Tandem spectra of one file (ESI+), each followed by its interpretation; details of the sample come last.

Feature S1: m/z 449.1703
57.0692 10 C4H9+
69.0325 6 C4H5O+
111.0803 11 C7H11O+
263.0803 9
290.1018 6
291.0988 8 C13H20ClO5+
319.1444 7 C19H24ClO2+
329.1339 7
333.0882 18 C18H18ClO4+
337.1009 15
344.1167 9
347.1401 100 C20H24ClO3+
348.1436 14
373.1561 49 C22H26ClO3+
374.1607 8
389.1550 6
407.2738 9
413.1959 6 C24H29O6+
Call: Tentative composition C24H30ClO6+. This scan alone may not settle the call. Confidence 0.74. tR 7.5 min.

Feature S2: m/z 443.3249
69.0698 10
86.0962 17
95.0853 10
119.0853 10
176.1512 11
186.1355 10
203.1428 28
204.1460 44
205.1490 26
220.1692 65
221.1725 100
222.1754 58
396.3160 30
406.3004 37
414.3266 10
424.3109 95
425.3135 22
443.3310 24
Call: Tentative composition C27H43N2O3+. This scan alone may not settle the call. tR 7.5 min.

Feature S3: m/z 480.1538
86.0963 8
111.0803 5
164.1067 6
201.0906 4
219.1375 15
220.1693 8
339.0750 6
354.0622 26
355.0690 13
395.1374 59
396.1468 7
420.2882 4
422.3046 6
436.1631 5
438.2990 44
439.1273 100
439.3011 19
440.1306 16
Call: Small ions: 164.1067 C10H14NO+, 111.0803 C7H11O+, 86.0963 C5H12N+. tR 7.5 min.

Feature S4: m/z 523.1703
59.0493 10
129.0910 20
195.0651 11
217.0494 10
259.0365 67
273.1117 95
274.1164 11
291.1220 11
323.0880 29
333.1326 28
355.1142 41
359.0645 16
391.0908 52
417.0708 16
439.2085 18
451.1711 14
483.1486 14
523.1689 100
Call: Small ions: 129.0910 C7H13O2+, 59.0493 C3H7O+. tR 7.5 min.

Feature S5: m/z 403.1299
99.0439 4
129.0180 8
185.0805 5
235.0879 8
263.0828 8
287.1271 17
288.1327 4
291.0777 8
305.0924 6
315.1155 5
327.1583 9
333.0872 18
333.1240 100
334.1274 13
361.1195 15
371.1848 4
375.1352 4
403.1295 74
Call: Losses from the precursor: C2H2O to 361.1195. Tentative formulas, best first: C22H24ClO5+ 0.18. tR 7.6 min.

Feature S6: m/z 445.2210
55.0181 8 C3H3O+
57.0701 10 C4H9+
69.0699 11 C5H9+
111.0803 19 C7H11O+
113.0596 12 C6H9O2+
269.1169 6 C17H17O3+
283.1320 12 C18H19O3+
297.1115 90 C18H17O4+
298.1153 12
308.1402 9
329.1376 17 C19H21O5+
337.1790 31 C22H25O3+
353.1742 7 C22H25O4+
369.2049 8 C23H29O4+
381.1686 6 C23H25O5+
413.1954 100 C24H29O6+
414.1989 18
445.2212 23 precursor
Call: Ion C25H33O7+, likely [M+H]+ of C25H32O7; structure open. Confidence 0.79. tR 7.6 min.

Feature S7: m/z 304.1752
69.0335 3
113.0595 100 C6H9O2+
114.0628 3
182.1173 11 C10H16NO2+
220.1692 13
251.0703 2
262.1795 4
Call: [M+NH4]+ of C14H22O6; a weak lead is C=C(C)C(=O)OCCOCCOCCOC(=O)C(=C)C or something close to it. Confidence 0.52. tR 7.6 min.
Chance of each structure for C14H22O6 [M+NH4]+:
- 0.41 C=C(C)C(=O)OCCOCCOCCOC(=O)C(=C)C
- 0.59 something else

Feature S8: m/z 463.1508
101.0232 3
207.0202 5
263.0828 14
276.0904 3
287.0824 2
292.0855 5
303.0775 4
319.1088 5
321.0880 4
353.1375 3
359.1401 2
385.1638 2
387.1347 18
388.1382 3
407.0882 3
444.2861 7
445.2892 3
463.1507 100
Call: Losses from the precursor: C4H8 to 407.0882. Small ions: 101.0232 C4H5O3+. tR 7.6 min.

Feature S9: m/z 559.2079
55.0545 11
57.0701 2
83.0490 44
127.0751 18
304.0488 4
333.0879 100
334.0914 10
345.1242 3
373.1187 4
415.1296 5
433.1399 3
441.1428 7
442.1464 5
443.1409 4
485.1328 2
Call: Small ions: 127.0751 C7H11O2+, 83.0490 C5H7O+, 55.0545 C4H7+. tR 7.6 min.

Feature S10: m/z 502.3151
57.0701 4 C4H9+
69.0335 3
69.0698 3
81.0697 4
85.0282 3
85.0646 10 C5H9O+
91.0540 7 C7H7+ benzyl/tropylium
109.0646 4 C7H9O+
111.0802 10 C7H11O+
127.0750 6 C7H11O2+
133.1009 100 C10H13+
134.1042 5
149.0958 30 C10H13O+
153.0907 10 C9H13O2+
171.1012 19 C9H15O3+
189.1118 15 C9H17O4+
444.2863 17 C27H40O5+•
462.2969 94 C27H42O6+•
Call: [M+NH4]+ of C29H40O6, probably CCCc1ccc(C2OC(C(O)CO)C3OC(c4ccc(CCC)cc4)OC(CCC)C3O2)cc1. Confidence 0.78. tR 7.6 min.
Chance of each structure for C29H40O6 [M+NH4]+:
- 0.78 CCCc1ccc(C2OC(C(O)CO)C3OC(c4ccc(CCC)cc4)OC(CCC)C3O2)cc1
- 0.22 something else

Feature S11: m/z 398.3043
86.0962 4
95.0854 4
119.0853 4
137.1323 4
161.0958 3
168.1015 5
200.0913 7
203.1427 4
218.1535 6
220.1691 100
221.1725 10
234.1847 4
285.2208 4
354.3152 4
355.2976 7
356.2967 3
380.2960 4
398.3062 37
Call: Tentative formulas, best first: C26H40NO2+ 0.90. Under C26H40NO2+: fragment formulas: 355.2976 C25H39O+, 234.1847 C15H24NO+, 220.1691 C14H22NO+, 218.1535 C14H20NO+, 203.1427 C14H19O+, 168.1015 C9H14NO2+, 137.1323 C10H17+, 95.0854 C7H11+. tR 7.6 min.

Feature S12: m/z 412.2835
69.0698 6 C5H9+
109.1010 5 C8H13+
141.0544 11 C7H9O3+
143.0853 9 C11H11+
170.1172 17 C9H16NO2+
182.1172 71 C10H16NO2+
196.0963 11 C10H14NO3+
196.1329 7 C11H18NO2+
213.1634 14 C16H21+
214.1069 100
215.1103 6
217.1945 8 C16H25+
224.1642 7 C13H22NO2+
225.1634 10 C17H21+
231.1738 9 C16H23O+
384.2890 9 C25H38NO2+
394.2729 25 C26H36NO2+
412.2824 56 precursor
Call: Composition C26H38NO3+; not identified further. Confidence 0.99. tR 7.6 min.

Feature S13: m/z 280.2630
55.0545 17 C4H7+
67.0542 29 C5H7+
69.0698 43 C5H9+
81.0697 58 C6H9+
83.0854 41 C6H11+
95.0853 68 C7H11+
97.1010 35 C7H13+
109.1010 50 C8H13+
114.0912 17 C6H12NO+
121.1010 20 C9H13+
123.1166 29 C9H15+
133.1009 17 C10H13+
135.1166 18 C10H15+
149.1322 18 C11H17+
163.1477 18 C12H19+
245.2258 60 C18H29+
263.2364 93 C18H31O+
280.2628 100 precursor
Call: Tentatively the lipid FA 18:2 amide (C18H33NO, [M+H]+). Confidence 0.66. tR 7.6 min.

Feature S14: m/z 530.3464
57.0701 5 C4H9+
69.0335 3
69.0698 3
73.0283 3
85.0283 2
85.0646 10 C5H9O+
91.0541 5 C7H7+
111.0802 9 C7H11O+
127.0752 5 C7H11O2+
133.1009 100 C10H13+
134.1043 6
147.0802 4
149.0958 23 C10H13O+
153.0907 9 C9H13O2+
171.1013 20 C9H15O3+
189.1118 21 C9H17O4+
337.2004 4 C19H29O5+
485.2885 4 C29H41O6+
Call: Ion C31H48NO6+, likely [M+NH4]+ of C31H44O6; structure open. Confidence 0.89. tR 7.6 min.

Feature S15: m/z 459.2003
55.0181 7 C3H3O+
57.0701 39 C4H9+
69.0698 8 C5H9+
111.0802 19 C7H11O+
234.1848 8
235.1880 9
283.0958 45 C17H15O4+
284.0995 5
301.1064 10 C17H17O5+
325.1060 5 C19H17O5+
343.1171 6 C19H19O6+
357.1689 6 C21H25O5+
359.1479 10 C20H23O6+
371.1853 5 C22H27O5+
388.1878 7 C22H28O6+•
423.3078 10
431.2053 27 C24H31O7+
459.2003 100 precursor
Call: Ion C25H31O8+, likely [M+H]+ of C25H30O8; structure open. Confidence 0.80. tR 7.6 min.

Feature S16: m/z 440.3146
86.0962 47 C5H12N+
119.0853 19 C9H11+
175.1478 12 C13H19+
203.1427 43 C14H19O+
218.1535 13 C14H20NO+
220.1691 72 C14H22NO+
236.1641 14 C14H22NO2+
330.2053 13 C20H28NO3+
344.2210 16 C21H30NO3+
354.0619 23
355.0659 81
356.0609 100
357.0671 46
394.3101 20 C27H40NO+
404.2935 22 C28H38NO+
422.3043 88 C28H40NO2+
423.3076 18
440.3146 72 precursor
Call: Composition C28H42NO3+; not identified further. Confidence 0.95. tR 7.7 min.

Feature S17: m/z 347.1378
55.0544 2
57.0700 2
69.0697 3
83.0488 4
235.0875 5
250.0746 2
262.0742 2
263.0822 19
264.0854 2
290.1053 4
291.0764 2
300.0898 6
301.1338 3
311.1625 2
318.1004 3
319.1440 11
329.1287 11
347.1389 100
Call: Losses from the precursor: CO to 319.1440, C4H8 to 291.0764. Small ions: 83.0488 C5H7O+, 69.0697 C5H9+, 57.0700 C4H9+, 55.0544 C4H7+. Tentative formulas, best first: C18H20FN2O4+ 0.50. tR 7.7 min.

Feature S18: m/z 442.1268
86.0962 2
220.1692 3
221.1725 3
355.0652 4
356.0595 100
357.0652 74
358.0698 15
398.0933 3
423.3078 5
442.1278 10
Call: Tentative formulas, best first: C18H24N3O8S+ 0.66. The first would be C18H23N3O8S as [M+H]+. tR 7.7 min.

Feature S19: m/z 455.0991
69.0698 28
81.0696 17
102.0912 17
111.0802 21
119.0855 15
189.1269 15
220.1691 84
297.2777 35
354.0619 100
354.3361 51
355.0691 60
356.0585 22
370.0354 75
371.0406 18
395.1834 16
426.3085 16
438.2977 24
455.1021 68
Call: Small ions: 119.0855 C9H11+, 111.0802 C7H11O+, 102.0912 C5H12NO+, 81.0696 C6H9+, 69.0698 C5H9+. tR 7.7 min.

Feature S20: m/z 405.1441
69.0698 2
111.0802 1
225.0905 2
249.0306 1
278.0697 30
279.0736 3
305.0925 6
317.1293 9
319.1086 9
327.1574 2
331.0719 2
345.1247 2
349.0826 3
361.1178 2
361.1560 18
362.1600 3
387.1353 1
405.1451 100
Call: Losses from the precursor: C4H8 to 349.0826. Small ions: 69.0698 C5H9+. Tentative formulas, best first: C21H26O6P+ 0.40. tR 7.7 min.

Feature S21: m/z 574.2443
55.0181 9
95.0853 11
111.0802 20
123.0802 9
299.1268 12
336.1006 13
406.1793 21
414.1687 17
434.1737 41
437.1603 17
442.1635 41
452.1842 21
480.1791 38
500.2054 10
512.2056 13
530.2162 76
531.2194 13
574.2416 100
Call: Small ions: 123.0802 C8H11O+, 111.0802 C7H11O+, 95.0853 C7H11+, 55.0181 C3H3O+. tR 7.7 min.

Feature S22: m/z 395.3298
57.0701 19 C4H9+
69.0698 100 C5H9+
81.0697 7 C6H9+
83.0853 29 C6H11+
95.0853 6 C7H11+
125.1322 15 C9H17+
199.1477 7 C15H19+
211.1476 9 C16H19+
213.1633 6 C16H21+
251.1789 12 C19H23+
253.1946 9 C19H25+
269.1896 6 C19H25O+
293.2256 8 C22H29+
311.2362 8 C22H31O+
354.0620 37
355.0686 22
377.3192 12 C28H41+
395.3293 24 precursor
Call: Ion C28H43O+, likely [M+H]+ of C28H42O; structure open. Confidence 0.76. tR 7.8 min.
Chance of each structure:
- 0.34 CC(C)C(C)C=CC(C)C1CC=C2C3=C(CCC21C)C1(C)CCC(O)CC1=CC3 as [M+H]+
- 0.14 Cerevisterol, CC(C)C(C)C=CC(C)C1CCC2C3=CC(O)C4(O)CC(O)CCC4(C)C3CCC21C as [M+H-2H2O]+
- 0.52 something else

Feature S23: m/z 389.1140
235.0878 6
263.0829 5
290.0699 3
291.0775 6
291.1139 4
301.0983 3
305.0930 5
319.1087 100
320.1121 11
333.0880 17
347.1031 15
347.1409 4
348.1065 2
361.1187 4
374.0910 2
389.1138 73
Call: Reads as metal adduct ion. Confidence 0.74. tR 7.8 min.

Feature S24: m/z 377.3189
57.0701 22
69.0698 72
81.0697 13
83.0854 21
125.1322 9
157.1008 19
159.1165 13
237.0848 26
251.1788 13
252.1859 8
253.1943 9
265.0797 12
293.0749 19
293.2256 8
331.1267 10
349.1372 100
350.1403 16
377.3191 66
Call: Tentative composition C28H41+. tR 7.8 min.

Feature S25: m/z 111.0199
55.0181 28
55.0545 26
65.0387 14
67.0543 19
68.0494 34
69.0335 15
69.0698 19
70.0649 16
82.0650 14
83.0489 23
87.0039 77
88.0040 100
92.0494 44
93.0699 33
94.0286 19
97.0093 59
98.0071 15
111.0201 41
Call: Small ions: 55.0181 C3H3O+. tR 7.8 min.

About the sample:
Sample origin: Alternaria
Instrument: Q Exactive
Sample metadata: material: fungal culture extract; extract: ethyl acetate; time: 3 weeks; method: C18 reverse phase, positive ESI, Q Exactive
Data set: Chemical and Genetic Fungal Diversity
Keywords: LCMS, ALTERNARIA
MassIVE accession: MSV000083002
